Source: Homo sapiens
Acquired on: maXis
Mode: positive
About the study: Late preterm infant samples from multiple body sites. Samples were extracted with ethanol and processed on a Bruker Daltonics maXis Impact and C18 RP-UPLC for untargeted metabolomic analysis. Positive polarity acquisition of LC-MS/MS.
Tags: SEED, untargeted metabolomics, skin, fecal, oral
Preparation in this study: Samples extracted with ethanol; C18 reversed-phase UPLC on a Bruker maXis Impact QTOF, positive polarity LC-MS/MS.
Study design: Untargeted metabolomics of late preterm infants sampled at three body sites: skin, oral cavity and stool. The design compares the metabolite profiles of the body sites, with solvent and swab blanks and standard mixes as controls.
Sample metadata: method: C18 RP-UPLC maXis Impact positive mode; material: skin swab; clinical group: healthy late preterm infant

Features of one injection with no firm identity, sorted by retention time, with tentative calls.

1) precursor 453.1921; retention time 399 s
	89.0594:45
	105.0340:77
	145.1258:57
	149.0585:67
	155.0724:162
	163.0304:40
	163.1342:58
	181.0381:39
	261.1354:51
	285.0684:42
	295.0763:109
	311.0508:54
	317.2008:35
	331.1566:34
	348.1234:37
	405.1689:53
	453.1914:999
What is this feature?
Tentative composition C24H30NaO7+. This scan alone may not settle the call. Estimated probability 0.70.
Fragment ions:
  453.1914: C24H30NaO7+ (precursor)
  405.1689: C23H26NaO5+ (loss of CH4O2)
  331.1566: C19H23O5+
  311.0508: C15H12NaO6+
  295.0763: C12H16NaO7+
  261.1354: C12H21O6+
  163.1342: C8H19O3+
  155.0724: C8H11O3+
  105.0340: C7H5O+
Candidates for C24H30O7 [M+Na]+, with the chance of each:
  CC(COCCOCCOCC(C)OC(=O)c1ccccc1)OC(=O)c1ccccc1 0.16
  none of these 0.84

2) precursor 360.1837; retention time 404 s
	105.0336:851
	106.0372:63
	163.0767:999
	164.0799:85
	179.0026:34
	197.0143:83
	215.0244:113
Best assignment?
Tentative composition C20H26NO5+. This ion alone may not settle the call. Estimated probability 0.72.
Fragment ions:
  163.0767: C10H11O2+
  105.0336: C7H5O+

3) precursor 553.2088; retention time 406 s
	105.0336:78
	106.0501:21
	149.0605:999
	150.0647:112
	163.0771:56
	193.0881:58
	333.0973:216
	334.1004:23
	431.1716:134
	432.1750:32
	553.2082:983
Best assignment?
Ion C28H34NaO10+, likely [M+Na]+ of C28H34O10; structure open. Estimated probability 0.76.
Fragment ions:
  553.2082: C28H34NaO10+ (precursor)
  193.0881: C11H13O3+
  163.0771: C10H11O2+
  149.0605: C9H9O2+
  105.0336: C7H5O+
Candidates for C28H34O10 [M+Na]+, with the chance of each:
  bis[2-(2-benzoyloxyethoxy)ethyl] hexanedioate, O=C(CCCCC(=O)OCCOCCOC(=O)c1ccccc1)OCCOCCOC(=O)c1ccccc1 0.30
  none of these 0.70

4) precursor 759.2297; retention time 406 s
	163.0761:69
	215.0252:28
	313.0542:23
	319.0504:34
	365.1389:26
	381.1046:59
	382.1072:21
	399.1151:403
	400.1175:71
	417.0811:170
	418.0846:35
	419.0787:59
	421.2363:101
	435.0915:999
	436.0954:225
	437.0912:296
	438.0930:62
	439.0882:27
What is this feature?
Ranked ion formulas (unconfirmed): C40H39O15+ 0.13.

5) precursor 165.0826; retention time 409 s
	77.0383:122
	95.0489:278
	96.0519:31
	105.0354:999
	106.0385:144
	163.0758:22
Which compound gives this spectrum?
Tentative composition C10H11O2+. The selected precursor is its M+2 isotope peak. Estimated probability 0.85.

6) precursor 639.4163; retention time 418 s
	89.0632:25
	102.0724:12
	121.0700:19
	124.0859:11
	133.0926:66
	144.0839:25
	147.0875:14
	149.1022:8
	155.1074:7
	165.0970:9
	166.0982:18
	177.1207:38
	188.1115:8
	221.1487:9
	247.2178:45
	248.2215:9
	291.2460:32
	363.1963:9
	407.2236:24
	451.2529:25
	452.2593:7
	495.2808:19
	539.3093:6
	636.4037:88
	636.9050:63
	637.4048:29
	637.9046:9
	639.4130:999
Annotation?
Tentative composition C33H60NaO10+. This scan alone may not settle the call.

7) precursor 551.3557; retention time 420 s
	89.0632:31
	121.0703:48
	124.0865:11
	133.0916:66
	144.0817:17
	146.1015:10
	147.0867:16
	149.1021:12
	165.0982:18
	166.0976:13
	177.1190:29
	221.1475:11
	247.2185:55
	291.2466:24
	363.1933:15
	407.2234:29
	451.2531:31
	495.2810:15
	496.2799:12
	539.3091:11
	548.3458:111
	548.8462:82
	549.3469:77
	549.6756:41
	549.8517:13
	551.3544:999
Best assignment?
Tentative composition C29H52NaO8+. This ion alone may not settle the call.

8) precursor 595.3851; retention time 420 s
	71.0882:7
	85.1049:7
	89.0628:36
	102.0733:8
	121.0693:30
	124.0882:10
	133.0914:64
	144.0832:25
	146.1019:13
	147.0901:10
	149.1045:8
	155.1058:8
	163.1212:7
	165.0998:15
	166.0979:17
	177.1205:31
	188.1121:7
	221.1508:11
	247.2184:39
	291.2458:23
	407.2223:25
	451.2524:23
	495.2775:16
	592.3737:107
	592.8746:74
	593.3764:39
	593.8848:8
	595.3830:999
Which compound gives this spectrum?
Tentative composition C31H56NaO9+. This scan alone may not settle the call.

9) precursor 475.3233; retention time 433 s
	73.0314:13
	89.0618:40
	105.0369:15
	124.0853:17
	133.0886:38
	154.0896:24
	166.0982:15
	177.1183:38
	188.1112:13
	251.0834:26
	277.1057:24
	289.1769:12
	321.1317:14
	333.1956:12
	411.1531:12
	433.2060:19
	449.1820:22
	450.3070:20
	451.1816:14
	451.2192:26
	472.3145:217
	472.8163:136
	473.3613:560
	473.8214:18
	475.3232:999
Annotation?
Tentative composition C27H43N2O5+. This spectrum alone may not be enough to confirm it.

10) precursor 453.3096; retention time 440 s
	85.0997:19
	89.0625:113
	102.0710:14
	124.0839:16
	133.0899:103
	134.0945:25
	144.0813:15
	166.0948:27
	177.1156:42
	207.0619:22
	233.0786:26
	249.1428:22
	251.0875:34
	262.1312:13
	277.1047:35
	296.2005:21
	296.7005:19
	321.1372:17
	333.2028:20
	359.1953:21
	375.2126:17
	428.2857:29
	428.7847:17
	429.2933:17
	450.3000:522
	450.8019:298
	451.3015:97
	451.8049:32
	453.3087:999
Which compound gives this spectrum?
Tentative composition C22H45O9+. This spectrum alone may not be enough to confirm it. Much of the strong signal is not assigned to this ion.

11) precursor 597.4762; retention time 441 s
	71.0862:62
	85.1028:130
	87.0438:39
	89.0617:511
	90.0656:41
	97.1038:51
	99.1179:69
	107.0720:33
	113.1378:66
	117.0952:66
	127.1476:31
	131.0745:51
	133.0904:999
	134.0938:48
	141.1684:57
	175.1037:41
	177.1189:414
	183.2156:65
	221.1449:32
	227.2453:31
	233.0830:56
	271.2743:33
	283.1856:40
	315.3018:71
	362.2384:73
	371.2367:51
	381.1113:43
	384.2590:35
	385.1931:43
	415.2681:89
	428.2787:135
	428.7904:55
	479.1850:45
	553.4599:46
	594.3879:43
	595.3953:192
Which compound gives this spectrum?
Small ions: 99.1179 C7H15+, 89.0617 C4H9O2+, 85.1028 C6H13+, 71.0862 C5H11+.

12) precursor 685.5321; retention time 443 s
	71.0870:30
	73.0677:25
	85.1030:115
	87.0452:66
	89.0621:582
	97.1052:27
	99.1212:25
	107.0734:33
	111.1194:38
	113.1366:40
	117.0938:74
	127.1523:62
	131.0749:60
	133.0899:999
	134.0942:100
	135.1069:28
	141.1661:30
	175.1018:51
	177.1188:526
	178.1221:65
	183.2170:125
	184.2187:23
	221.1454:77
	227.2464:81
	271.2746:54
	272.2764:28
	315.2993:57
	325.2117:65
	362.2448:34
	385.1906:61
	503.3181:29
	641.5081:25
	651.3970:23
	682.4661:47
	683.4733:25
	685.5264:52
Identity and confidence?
Small ions: 87.0452 C4H7O2+, 85.1030 C6H13+.

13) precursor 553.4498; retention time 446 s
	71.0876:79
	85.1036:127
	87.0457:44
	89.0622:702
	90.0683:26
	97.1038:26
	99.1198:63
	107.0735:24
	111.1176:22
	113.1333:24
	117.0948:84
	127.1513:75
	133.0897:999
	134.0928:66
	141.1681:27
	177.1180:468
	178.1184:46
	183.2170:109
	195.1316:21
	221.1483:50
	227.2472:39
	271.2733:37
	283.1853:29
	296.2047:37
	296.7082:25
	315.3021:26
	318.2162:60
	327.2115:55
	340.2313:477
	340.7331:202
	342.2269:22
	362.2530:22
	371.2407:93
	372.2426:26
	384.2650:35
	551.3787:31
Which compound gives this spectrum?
Tentative composition C28H61N2O8+. This ion alone may not settle the call. Much of the strong signal is not assigned to this ion.

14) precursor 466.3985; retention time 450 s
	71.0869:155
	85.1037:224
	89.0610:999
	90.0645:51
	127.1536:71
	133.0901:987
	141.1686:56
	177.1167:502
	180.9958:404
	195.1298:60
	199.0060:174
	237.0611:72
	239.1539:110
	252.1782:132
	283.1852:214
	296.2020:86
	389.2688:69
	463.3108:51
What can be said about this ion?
Small ions: 89.0610 C4H9O2+, 71.0869 C5H11+.

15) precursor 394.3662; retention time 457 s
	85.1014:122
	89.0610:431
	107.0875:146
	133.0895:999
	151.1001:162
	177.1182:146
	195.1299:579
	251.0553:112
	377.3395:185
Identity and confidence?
Neutral losses: NH3 to 377.3395. Small ions: 107.0875 C8H11+, 89.0610 C4H9O2+, 85.1014 C6H13+.

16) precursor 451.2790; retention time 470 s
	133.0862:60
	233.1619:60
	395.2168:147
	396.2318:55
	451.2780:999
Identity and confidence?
Tentative composition C27H40NaO4+. This ion alone may not settle the call. Estimated probability 0.80.
Fragment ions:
  451.2780: C27H40NaO4+ (precursor)
  395.2168: C23H32NaO4+ (loss of C4H8)
